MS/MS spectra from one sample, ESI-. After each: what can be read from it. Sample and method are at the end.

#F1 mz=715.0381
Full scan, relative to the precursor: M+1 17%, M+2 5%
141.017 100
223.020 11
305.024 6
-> Probably not a sample metabolite as such: salt cluster ion, C18H27O18Na8-. RT = 9.0 min Energy setting: 77.

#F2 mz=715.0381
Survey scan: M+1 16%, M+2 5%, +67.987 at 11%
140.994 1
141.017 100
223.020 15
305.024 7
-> Probably not a sample metabolite as such: salt cluster ion, C18H27O18Na8-. RT = 9.1 min Energy setting: 77.

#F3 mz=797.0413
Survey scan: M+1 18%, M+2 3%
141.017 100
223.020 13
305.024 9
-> Probably not a sample metabolite as such: salt cluster ion, C20H30O20Na9-. RT = 9.0 min Energy setting: 77.

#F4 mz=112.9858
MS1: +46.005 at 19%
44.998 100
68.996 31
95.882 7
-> Likely formula C2HF3O2 ([M-H]-, ion C2F3O2-). Much of the strong signal is not assigned to this ion. RT = 9.1 min Energy setting: 77.

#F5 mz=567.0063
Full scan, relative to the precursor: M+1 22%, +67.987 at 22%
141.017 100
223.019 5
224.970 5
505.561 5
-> Probably not a sample metabolite as such: salt cluster ion, C12H21O16PNa5-. This scan alone may not settle the call. RT = 9.1 min Energy setting: 77.

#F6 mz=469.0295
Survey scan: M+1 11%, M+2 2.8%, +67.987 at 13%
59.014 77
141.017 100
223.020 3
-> Probably not a sample metabolite as such: salt cluster ion, C12H18O12Na5-. RT = 9.1 min Energy setting: 77.

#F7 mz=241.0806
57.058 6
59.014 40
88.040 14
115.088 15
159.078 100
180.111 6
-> Formula: undetermined. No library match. RT = 9.1 min Energy setting: 77.

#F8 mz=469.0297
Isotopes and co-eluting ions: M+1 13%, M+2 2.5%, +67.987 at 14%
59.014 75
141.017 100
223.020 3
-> Probably not a sample metabolite as such: salt cluster ion, C12H18O12Na5-. RT = 9.1 min Energy setting: 77.

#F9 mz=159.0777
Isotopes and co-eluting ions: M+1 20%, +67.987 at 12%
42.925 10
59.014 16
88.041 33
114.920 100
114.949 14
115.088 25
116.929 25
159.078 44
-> Precursor loses CO2 to 115.088. Formula: undetermined. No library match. RT = 9.1 min Energy setting: 77.

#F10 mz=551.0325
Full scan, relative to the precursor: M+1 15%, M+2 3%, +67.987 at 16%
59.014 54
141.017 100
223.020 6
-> Probably not a sample metabolite as such: salt cluster ion, C14H21O14Na6-. RT = 9.1 min Energy setting: 77.

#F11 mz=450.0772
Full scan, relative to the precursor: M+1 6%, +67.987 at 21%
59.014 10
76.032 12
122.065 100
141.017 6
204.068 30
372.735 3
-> Candidate ion formulas, none certain: C25H15F3NO2S- 0.16. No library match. RT = 9.1 min Energy setting: 77.

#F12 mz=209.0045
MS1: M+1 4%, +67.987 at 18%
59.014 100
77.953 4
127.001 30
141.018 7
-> Probably not a sample metabolite as such: salt cluster ion, C5H7O6Na2-. RT = 9.1 min Energy setting: 77.

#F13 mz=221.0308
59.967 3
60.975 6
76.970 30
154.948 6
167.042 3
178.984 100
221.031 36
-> Likely inorganic or metal-containing ion. RT = 9.1 min Energy setting: 77.

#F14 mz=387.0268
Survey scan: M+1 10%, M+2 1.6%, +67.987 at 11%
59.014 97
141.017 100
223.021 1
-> Probably not a sample metabolite as such: salt cluster ion, C10H15O10Na4-. RT = 9.1 min Energy setting: 77.

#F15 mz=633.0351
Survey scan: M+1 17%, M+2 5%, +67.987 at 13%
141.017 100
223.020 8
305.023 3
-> Probably not a sample metabolite as such: salt cluster ion, C16H24O16Na7-. RT = 9.1 min Energy setting: 77.

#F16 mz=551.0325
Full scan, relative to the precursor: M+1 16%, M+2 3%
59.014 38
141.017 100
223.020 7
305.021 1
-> Probably not a sample metabolite as such: salt cluster ion, C14H21O14Na6-. RT = 9.0 min Energy setting: 77.

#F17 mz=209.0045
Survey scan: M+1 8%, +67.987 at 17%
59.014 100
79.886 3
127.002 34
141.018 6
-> Probably not a sample metabolite as such: salt cluster ion, C5H7O6Na2-. RT = 9.0 min Energy setting: 77.

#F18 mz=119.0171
59.014 4 C2H3O2-
59.967 10
60.975 12 CHOS-
76.970 62 CHO2S-
85.031 2
101.007 8 C4H5OS-
119.017 100 precursor
-> Ion formula probably C4H7O2S-. Likely class: Sulfonyls. RT = 9.1 min Energy setting: 77.

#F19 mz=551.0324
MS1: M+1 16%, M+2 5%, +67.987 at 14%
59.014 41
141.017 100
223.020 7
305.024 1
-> Probably not a sample metabolite as such: salt cluster ion, C14H21O14Na6-. RT = 9.1 min Energy setting: 77.

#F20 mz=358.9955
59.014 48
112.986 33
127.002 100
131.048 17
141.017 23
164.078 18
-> Probably not a sample metabolite as such: salt cluster ion, C8H9O8F3Na3-. RT = 9.0 min Energy setting: 77.

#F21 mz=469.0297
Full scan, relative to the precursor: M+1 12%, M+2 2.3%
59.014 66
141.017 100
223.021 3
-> Probably not a sample metabolite as such: salt cluster ion, C12H18O12Na5-. RT = 9.0 min Energy setting: 77.

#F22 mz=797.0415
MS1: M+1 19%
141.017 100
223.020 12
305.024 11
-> Probably not a sample metabolite as such: salt cluster ion, C20H30O20Na9-. RT = 9.1 min Energy setting: 77.

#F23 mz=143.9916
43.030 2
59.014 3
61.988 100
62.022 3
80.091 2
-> Probably not a sample metabolite as such: salt cluster ion, C2H3NO5Na-. RT = 9.1 min Energy setting: 77.

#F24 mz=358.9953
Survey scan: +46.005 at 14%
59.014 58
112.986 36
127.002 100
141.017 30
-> Probably not a sample metabolite as such: salt cluster ion, C8H9O8F3Na3-. RT = 9.1 min Energy setting: 77.

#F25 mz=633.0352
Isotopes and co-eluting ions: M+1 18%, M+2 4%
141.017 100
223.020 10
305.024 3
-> Probably not a sample metabolite as such: salt cluster ion, C16H24O16Na7-. RT = 9.0 min Energy setting: 77.

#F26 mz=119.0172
59.014 5 C2H3O2-
59.912 2
59.967 9
60.975 19 CHOS-
76.970 75 CHO2S-
94.981 4
101.007 9 C4H5OS-
119.017 100 precursor
-> Ion formula probably C4H7O2S-. Likely class: Sulfonyls. RT = 9.1 min Energy setting: 77.

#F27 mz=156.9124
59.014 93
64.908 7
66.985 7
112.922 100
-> Likely inorganic or metal-containing ion. The spectrum may be mixed. RT = 9.1 min Energy setting: 77.

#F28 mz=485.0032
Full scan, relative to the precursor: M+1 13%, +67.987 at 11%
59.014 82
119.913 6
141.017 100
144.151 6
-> Probably not a sample metabolite as such: salt cluster ion, C12H18O12Na4K-. This scan alone may not settle the call. RT = 9.1 min Energy setting: 77.

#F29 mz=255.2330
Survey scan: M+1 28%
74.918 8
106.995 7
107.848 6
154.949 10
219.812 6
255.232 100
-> Ion formula probably C16H31O2-. RT = 9.0 min Energy setting: 77.

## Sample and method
Acquired on: Thermo Orbitrap Exploris 240
Sample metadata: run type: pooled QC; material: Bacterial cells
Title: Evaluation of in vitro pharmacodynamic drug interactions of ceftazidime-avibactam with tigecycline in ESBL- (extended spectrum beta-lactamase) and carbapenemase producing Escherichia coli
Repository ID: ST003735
